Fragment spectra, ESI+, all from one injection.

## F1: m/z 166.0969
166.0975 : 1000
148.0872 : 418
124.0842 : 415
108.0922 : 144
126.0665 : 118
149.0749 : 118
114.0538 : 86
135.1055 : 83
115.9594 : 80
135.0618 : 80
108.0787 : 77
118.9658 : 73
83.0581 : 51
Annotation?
Neutral losses: H2O to 148.0872. It comes off at 13.2 min.

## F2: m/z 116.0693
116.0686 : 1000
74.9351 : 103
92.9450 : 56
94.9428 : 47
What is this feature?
Best ion formula, uncertain: C5H10NO2+. This scan alone may not settle the call. It comes off at 13.2 min.

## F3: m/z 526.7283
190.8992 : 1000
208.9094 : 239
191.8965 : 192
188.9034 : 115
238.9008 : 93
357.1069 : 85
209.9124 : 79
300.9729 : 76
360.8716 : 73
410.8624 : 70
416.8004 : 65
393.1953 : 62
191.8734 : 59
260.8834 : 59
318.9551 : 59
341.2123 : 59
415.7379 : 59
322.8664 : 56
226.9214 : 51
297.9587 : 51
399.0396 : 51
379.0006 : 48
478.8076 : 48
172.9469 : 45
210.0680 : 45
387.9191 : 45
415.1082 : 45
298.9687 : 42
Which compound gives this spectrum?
Likely inorganic or metal-containing ion. Confidence 0.65. It comes off at 13.3 min.

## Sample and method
Organism or sample type: Citrus sinensis
Mass spectrometer: maXis 4G
Preparation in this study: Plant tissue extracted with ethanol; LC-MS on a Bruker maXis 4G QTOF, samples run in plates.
Run details: genotype: rootstock: Cleopatra Mandarin; strain: Temple; material: Leaf; hlb disease rating: 3.5
Title: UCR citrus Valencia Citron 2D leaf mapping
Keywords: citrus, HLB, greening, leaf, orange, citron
